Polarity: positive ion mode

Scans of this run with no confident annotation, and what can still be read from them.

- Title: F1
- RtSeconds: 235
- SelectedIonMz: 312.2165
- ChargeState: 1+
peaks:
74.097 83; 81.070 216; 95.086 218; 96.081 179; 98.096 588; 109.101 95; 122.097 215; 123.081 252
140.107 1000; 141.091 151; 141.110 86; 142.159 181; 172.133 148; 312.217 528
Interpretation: Best ion formula, uncertain: C17H30NO4+. A better scan would help confirm this.
Annotated peaks: 74.097 C4H12N+ | 81.070 C6H9+ | 95.086 C7H11+ | 96.081 C6H10N+ | 98.096 C6H12N+ | 109.101 C8H13+ | 122.097 C8H12N+ | 123.081 C8H11O+ | 140.107 C8H14NO+ | 141.091 C8H13O2+ | 142.159 C9H20N+ | 172.133 C9H18NO2+ | 312.217 C17H30NO4+ (precursor)

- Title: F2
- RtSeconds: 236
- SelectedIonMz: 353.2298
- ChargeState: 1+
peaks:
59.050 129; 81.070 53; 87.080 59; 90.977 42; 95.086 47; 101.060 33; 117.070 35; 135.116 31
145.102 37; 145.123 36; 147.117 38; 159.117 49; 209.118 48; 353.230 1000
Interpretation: C18H34NaO5+; most likely C18H34O5 as [M+Na]+. No structure assigned. A better scan would help confirm this.
Annotated peaks: 59.050 C3H7O+ | 81.070 C6H9+ | 87.080 C5H11O+ | 95.086 C7H11+ | 101.060 C5H9O2+ | 117.070 C9H9+ | 135.116 C10H15+ | 145.102 C11H13+ | 145.123 C8H17O2+ | 147.117 C11H15+ | 159.117 C12H15+ | 353.230 C18H34NaO5+ (precursor)

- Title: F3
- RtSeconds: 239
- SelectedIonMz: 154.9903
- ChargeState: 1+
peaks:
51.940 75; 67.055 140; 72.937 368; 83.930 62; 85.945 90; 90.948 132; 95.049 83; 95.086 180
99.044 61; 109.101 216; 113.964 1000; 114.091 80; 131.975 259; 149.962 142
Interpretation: Reads as iron adduct ion (FeC4H7N2O+).

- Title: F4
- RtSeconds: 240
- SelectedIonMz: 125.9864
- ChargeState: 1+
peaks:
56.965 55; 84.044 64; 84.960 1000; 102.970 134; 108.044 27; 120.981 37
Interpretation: Reads as calcium adduct ion (CaC3H4NO2+).

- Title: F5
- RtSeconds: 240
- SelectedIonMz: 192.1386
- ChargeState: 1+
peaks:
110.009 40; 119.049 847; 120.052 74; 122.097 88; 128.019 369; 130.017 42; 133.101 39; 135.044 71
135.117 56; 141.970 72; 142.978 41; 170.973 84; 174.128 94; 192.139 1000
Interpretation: C12H18NO+; most likely C12H17NO as [M+H]+. No structure assigned.
Annotated peaks: 119.049 C8H7O+ (loss of C4H11N) | 122.097 C8H12N+ (loss of C4H6O) | 133.101 C10H13+ (loss of C2H5NO) | 135.117 C10H15+ (loss of C2H3NO) | 174.128 C12H16N+ (loss of H2O) | 192.139 C12H18NO+ (precursor)
Candidates for C12H17NO [M+H]+, with the chance of each: 35% DEET, CCN(CC)C(=O)c1cccc(C)c1 | 7% N,N-diethyl-4-methylbenzamide, CCN(CC)C(=O)c1ccc(C)cc1 | 58% none of these

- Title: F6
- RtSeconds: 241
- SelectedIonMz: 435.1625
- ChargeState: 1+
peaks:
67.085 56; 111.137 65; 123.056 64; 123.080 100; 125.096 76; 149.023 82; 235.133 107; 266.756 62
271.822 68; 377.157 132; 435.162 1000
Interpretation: Best ion formula, uncertain: C20H28NaO9+. A better scan would help confirm this.
Annotated peaks: 123.080 C8H11O+ | 125.096 C8H13O+ | 149.023 C8H5O3+ | 235.133 C14H19O3+ | 377.157 C18H26NaO7+ (loss of C2H2O2) | 435.162 C20H28NaO9+ (precursor)

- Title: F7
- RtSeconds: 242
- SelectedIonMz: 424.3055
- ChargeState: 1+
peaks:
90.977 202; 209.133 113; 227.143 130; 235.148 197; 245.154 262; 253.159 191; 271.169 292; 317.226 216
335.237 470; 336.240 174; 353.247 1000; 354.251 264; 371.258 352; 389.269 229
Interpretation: Tentatively 7-Ketodeoxycholic acid, CC(CCC(=O)O)C1CCC2C3C(=O)CC4CC(O)CCC4(C)C3CC(O)C12C (C24H38O5, [M+NH4]+). Class: Steroids and steroid derivatives.
Annotated peaks: 209.133 C16H17+ | 227.143 C16H19O+ | 335.237 C24H31O+ (loss of H11NO4) | 353.247 C24H33O2+ (loss of H9NO3) | 371.258 C24H35O3+ (loss of 2 H2O + NH3) | 389.269 C24H37O4+ (loss of H2O + NH3)
Candidates for C24H38O5 [M+NH4]+, with the chance of each: 65% 7-Ketodeoxycholic acid, CC(CCC(=O)O)C1CCC2C3C(=O)CC4CC(O)CCC4(C)C3CC(O)C12C | 35% none of these

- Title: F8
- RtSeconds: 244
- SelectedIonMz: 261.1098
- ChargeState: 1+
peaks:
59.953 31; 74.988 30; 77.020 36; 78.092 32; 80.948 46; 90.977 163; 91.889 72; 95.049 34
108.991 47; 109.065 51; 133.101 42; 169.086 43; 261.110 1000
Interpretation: Ion formula C13H18NaO4+; adduct and structure open. Another ion of the same compound would help confirm this.

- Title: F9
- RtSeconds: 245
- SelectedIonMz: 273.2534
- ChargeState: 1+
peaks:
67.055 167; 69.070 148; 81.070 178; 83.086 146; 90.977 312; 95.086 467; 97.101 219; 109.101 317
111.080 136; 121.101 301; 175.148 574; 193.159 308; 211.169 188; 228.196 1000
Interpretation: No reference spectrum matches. Ranked ion formulas (unconfirmed): C15H33N2O2+ (69% of fragment height). Mass differences fit C2H7N to 228.196. Fragments with one fitting formula: 109.101 C8H13+, 97.101 C7H13+, 95.086 C7H11+, 83.086 C6H11+, 81.070 C6H9+, 69.070 C5H9+, 67.055 C5H7+.

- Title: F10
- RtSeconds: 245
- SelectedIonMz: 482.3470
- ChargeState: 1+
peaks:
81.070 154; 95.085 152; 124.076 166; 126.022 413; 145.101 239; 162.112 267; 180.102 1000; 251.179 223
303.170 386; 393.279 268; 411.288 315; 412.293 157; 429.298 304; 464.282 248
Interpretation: Ion formula C27H48NO6+; adduct and structure open. Class: Steroids and steroid derivatives. A better scan would help confirm this.
Annotated peaks: 81.070 C6H9+ | 95.085 C7H11+ | 145.101 C11H13+ | 162.112 C7H16NO3+ | 180.102 C10H14NO2+ | 251.179 C19H23+ | 393.279 C27H37O2+ (loss of H11NO4)

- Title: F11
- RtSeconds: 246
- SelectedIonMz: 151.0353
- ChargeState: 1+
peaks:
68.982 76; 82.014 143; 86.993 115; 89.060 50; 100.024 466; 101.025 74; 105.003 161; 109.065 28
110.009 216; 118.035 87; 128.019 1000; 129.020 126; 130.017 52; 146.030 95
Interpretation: Reads as magnesium adduct ion (MgC5H7N2O2+).

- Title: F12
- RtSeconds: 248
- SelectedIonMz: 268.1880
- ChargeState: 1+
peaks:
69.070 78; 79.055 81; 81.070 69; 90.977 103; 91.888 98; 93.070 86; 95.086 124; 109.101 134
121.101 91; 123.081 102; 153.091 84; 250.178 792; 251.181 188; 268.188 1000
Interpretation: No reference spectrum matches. Ranked ion formulas (unconfirmed): C13H27NNaO3+ (60% of fragment height). Mass differences fit H2O to 250.178. Fragments with one fitting formula: 69.070 C5H9+.

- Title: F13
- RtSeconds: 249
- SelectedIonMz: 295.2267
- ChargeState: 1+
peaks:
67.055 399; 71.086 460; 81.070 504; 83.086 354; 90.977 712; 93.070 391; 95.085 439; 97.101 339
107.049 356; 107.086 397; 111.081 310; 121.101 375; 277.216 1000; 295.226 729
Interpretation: C18H31O3+; most likely C18H30O3 as [M+H]+. No structure assigned.
Annotated peaks: 67.055 C5H7+ | 71.086 C5H11+ | 81.070 C6H9+ | 83.086 C6H11+ | 93.070 C7H9+ | 95.085 C7H11+ | 97.101 C7H13+ | 107.049 C7H7O+ | 107.086 C8H11+ | 111.081 C7H11O+ | 121.101 C9H13+ | 277.216 C18H29O2+ (loss of H2O) | 295.226 C18H31O3+ (precursor)

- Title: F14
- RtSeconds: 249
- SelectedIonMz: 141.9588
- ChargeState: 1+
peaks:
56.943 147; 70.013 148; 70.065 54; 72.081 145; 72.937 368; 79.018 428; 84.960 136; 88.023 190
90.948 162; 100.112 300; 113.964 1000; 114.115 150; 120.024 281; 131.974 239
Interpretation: Reads as iron adduct ion (FeC3H4NO2+).

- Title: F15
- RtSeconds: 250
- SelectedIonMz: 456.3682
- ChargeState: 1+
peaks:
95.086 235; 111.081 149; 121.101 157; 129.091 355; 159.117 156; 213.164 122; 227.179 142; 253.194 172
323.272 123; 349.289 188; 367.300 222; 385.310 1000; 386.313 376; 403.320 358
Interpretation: [M+NH4]+ of C26H46O5; a weak lead is CC(O)C(O)CCC(C)C1CCC2C3C(O)CC4CC(O)CCC4(C)C3CC(O)C12C or something close to it. Class: Steroids and steroid derivatives.
Annotated peaks: 95.086 C7H11+ | 111.081 C7H11O+ | 121.101 C9H13+ | 129.091 C7H13O2+ | 159.117 C12H15+ | 213.164 C16H21+ | 227.179 C17H23+ | 367.300 C26H39O+ (loss of H11NO4) | 385.310 C26H41O2+ (loss of H9NO3) | 403.320 C26H43O3+ (loss of 2 H2O + NH3)
Candidates for C26H46O5 [M+NH4]+, with the chance of each: 22% CC(O)C(O)CCC(C)C1CCC2C3C(O)CC4CC(O)CCC4(C)C3CC(O)C12C | 13% CC(CCC(O)CCO)C1CCC2C3C(O)CC4CC(O)CCC4(C)C3CC(O)C12C | 65% none of these

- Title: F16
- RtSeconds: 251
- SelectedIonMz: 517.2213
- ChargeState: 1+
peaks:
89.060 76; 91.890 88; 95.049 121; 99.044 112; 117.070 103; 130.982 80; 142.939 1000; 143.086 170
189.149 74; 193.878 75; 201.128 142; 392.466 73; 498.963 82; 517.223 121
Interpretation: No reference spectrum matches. No confident formula. Fragments with one fitting formula: 143.086 C11H11+, 117.070 C9H9+, 99.044 C5H7O2+, 95.049 C6H7O+, 89.060 C4H9O2+.

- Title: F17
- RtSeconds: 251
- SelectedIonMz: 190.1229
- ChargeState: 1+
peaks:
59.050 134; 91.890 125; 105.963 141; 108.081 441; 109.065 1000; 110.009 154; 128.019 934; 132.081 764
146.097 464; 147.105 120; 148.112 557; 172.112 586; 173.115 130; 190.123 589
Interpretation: C12H16NO+; most likely C12H15NO as [M+H]+. No structure assigned.
Annotated peaks: 59.050 C3H7O+ | 108.081 C7H10N+ (loss of C5H6O) | 109.065 C7H9O+ (loss of C5H7N) | 132.081 C9H10N+ (loss of C3H6O) | 146.097 C10H12N+ (loss of C2H4O) | 147.105 C10H13N+• | 148.112 C10H14N+ (loss of C2H2O) | 172.112 C12H14N+ (loss of H2O) | 190.123 C12H16NO+ (precursor)

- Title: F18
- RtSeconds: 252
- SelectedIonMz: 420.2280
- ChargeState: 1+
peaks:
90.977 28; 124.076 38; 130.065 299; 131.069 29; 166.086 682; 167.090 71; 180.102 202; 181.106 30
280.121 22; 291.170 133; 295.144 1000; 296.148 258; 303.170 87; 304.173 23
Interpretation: Best ion formula, uncertain: C25H30N3O3+.
Annotated peaks: 130.065 C9H8N+ | 166.086 C9H12NO2+ | 180.102 C10H14NO2+ | 291.170 C16H23N2O3+ | 295.144 C18H19N2O2+ | 303.170 C17H23N2O3+

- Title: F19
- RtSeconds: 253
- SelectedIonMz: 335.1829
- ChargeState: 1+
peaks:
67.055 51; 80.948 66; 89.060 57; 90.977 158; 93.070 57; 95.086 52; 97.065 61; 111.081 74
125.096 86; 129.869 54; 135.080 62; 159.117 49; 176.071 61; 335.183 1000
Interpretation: Best ion formula, uncertain: C17H28NaO5+. A better scan would help confirm this.

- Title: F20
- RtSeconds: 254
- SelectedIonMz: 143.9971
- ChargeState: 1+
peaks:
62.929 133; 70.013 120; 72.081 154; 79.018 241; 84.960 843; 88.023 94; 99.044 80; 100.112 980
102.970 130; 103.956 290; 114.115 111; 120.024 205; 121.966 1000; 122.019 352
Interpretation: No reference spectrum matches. No confident formula. Fragments with one fitting formula: 79.018 C5H3O+.

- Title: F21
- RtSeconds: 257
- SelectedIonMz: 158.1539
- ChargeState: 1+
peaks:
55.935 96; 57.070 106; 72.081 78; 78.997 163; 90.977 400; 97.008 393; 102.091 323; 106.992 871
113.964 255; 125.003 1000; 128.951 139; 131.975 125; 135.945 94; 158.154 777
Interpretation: Best ion formula, uncertain: C9H20NO+. Much of the strong signal is not assigned to this ion.

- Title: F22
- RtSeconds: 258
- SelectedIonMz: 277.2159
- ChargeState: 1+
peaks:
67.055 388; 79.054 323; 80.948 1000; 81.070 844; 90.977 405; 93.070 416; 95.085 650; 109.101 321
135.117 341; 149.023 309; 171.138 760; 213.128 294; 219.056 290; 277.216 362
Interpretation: Ion formula C18H29O2+; adduct and structure open.
Annotated peaks: 67.055 C5H7+ | 79.054 C6H7+ | 81.070 C6H9+ | 93.070 C7H9+ | 95.085 C7H11+ | 109.101 C8H13+ | 135.117 C10H15+ | 171.138 C10H19O2+ | 277.216 C18H29O2+ (precursor)

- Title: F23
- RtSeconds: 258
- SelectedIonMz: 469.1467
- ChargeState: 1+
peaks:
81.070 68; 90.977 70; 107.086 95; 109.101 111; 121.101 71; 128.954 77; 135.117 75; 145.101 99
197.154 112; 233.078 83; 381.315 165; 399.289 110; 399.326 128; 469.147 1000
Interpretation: Best ion formula, uncertain: C23H26NaO9+. A better scan would help confirm this.
Annotated peaks: 81.070 C6H9+ | 107.086 C8H11+ | 109.101 C8H13+ | 121.101 C9H13+ | 135.117 C10H15+ | 145.101 C11H13+ | 197.154 C12H21O2+ | 233.078 C11H14NaO4+ | 469.147 C23H26NaO9+ (precursor)

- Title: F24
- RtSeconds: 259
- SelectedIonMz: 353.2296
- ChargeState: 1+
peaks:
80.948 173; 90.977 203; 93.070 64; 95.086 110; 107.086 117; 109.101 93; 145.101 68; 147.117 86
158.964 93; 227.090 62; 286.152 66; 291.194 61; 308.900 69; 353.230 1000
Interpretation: Best ion formula, uncertain: C18H34NaO5+. A better scan would help confirm this.

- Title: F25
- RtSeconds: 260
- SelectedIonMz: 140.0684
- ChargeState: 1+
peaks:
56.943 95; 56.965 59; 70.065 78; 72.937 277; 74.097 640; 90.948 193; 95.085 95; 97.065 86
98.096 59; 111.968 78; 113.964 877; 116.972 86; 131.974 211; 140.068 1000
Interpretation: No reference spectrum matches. No confident formula. Fragments with one fitting formula: 70.065 C4H8N+.

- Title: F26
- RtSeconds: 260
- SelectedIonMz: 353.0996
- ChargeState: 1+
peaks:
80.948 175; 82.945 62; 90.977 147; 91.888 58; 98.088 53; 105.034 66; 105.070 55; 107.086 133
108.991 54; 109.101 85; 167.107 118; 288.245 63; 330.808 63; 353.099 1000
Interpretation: Best ion formula, uncertain: C18H18NaO6+. A better scan would help confirm this.

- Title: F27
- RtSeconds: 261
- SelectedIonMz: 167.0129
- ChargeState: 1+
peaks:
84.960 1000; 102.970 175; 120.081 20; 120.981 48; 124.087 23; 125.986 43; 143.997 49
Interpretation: Likely inorganic or metal-containing ion.

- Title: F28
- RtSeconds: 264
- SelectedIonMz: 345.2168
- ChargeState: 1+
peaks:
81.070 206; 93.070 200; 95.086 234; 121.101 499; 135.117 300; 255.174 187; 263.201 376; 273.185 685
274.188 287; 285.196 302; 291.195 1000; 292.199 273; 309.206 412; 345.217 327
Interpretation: C20H29N2O3+; most likely C20H28N2O3 as [M+H]+. No structure assigned. A better scan would help confirm this.
Annotated peaks: 81.070 C6H9+ | 93.070 C7H9+ | 95.086 C7H11+ | 121.101 C9H13+ | 135.117 C10H15+ | 255.174 C18H23O+ (loss of C2H6N2O2) | 263.201 C17H27O2+ (loss of C3H2N2O) | 273.185 C18H25O2+ (loss of C2H4N2O) | 285.196 C18H25N2O+ (loss of C2H4O2) | 291.195 C18H27O3+ (loss of C2H2N2) | 345.217 C20H29N2O3+ (precursor)

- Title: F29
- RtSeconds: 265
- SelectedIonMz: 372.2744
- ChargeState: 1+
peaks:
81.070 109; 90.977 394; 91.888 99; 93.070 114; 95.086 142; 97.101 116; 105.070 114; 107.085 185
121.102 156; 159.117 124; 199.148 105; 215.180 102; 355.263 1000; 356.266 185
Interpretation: C20H38NO5+; most likely C20H34O5 as [M+NH4]+. No structure assigned. Much of the strong signal is not assigned to this ion.
